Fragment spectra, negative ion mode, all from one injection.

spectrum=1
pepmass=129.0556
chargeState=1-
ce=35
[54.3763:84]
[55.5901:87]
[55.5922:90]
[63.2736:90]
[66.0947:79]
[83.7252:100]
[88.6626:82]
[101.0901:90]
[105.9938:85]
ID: Ion formula probably C6H9O3-. This scan alone may not settle the call. Some main peaks are unassigned, so the spectrum may be mixed. Retention time: 1069 s.

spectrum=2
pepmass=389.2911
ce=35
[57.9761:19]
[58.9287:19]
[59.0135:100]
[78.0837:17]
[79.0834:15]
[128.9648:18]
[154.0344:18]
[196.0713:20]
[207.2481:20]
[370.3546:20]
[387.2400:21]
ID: The ion is C21H41O6-. This scan alone may not settle the call. Some main peaks are unassigned, so the spectrum may be mixed. Retention time: 1064 s.

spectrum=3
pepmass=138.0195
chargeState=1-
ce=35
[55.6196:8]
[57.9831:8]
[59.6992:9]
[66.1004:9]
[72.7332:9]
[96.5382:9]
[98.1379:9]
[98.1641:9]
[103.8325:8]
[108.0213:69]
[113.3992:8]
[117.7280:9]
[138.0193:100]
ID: Ion C6H4NO3-, likely [M-H]- of C6H5NO3; structure open. Retention time: 1067 s.

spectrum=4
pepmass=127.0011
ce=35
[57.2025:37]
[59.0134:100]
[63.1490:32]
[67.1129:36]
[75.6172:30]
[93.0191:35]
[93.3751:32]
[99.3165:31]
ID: Ion formula probably C3H4NaO4-. Another ion of the same compound would help confirm this. Some main peaks are unassigned, so the spectrum may be mixed. Retention time: 1069 s.

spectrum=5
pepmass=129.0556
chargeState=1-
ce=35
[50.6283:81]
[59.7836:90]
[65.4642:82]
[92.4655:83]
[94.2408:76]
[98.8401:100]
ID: The ion is C6H9O3-. This scan alone may not settle the call. Some main peaks are unassigned, so the spectrum may be mixed. Retention time: 1063 s.

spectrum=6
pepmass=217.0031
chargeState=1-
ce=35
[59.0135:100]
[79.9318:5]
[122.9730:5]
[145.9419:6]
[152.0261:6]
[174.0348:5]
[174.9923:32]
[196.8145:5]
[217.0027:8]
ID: Precursor loses C2H2O to 174.9923. Ranked ion formulas (unconfirmed): C4H11O6P2- (score 0.19, explains 53%). Retention time: 1065 s.

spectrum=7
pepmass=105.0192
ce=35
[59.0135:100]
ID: The ion is C3H5O4-. This scan alone may not settle the call. Retention time: 1066 s.
Peak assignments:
  59.0135 C2H3O2- (loss of CH2O2)

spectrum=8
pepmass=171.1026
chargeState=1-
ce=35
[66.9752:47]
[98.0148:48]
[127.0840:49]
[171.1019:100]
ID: Ion formula probably C9H15O3-. This scan alone may not settle the call. Some main peaks are unassigned, so the spectrum may be mixed. Retention time: 1068 s.

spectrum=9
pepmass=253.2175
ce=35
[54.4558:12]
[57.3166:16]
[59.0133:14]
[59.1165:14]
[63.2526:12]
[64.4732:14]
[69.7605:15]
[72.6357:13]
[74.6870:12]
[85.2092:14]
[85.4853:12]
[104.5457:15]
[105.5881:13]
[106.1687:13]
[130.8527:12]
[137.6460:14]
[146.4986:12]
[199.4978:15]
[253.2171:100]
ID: The ion is C16H29O2-. This scan alone may not settle the call. Some main peaks are unassigned, so the spectrum may be mixed. Retention time: 1066 s.

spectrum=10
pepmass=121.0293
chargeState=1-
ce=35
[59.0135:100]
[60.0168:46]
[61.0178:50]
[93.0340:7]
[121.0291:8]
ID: Ion C7H5O2-, likely [M-H]- of C7H6O2; structure open. Retention time: 1067 s.

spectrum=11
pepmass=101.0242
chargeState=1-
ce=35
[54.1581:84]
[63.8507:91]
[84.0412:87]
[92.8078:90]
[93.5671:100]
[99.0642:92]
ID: Ion formula probably C4H5O3-. This scan alone may not settle the call. Some main peaks are unassigned, so the spectrum may be mixed. Retention time: 1067 s.

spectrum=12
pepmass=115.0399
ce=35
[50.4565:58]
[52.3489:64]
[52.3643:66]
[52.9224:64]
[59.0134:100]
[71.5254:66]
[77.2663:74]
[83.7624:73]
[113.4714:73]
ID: The ion is C5H7O3-. This scan alone may not settle the call. Some main peaks are unassigned, so the spectrum may be mixed. The spectrum may be mixed. Retention time: 1062 s.

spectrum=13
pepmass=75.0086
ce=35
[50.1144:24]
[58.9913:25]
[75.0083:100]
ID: Ion formula probably C2H3O3-. This scan alone may not settle the call. Retention time: 1063 s.

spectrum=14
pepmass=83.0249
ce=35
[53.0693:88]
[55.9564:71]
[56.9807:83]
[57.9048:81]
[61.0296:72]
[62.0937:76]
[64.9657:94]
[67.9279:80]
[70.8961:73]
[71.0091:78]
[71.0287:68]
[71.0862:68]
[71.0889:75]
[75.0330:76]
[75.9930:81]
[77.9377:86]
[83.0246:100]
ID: Ion formula probably C3H3N2O-. This scan alone may not settle the call. Some main peaks are unassigned, so the spectrum may be mixed. Retention time: 1064 s.

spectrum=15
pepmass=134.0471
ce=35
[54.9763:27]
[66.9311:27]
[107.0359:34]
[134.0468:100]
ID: Ion formula probably C5H4N5-. Retention time: 1069 s.

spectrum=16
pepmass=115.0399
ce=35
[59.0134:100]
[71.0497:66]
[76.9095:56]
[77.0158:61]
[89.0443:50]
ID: The ion is C5H7O3-. This scan alone may not settle the call. Some main peaks are unassigned, so the spectrum may be mixed. Retention time: 1068 s.

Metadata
Species: Vibrio cholerae
Acquired on: Thermo Fusion Orbitrap
Material: bacterial cells
Strain: N16961 background
Method: hilic neg
Run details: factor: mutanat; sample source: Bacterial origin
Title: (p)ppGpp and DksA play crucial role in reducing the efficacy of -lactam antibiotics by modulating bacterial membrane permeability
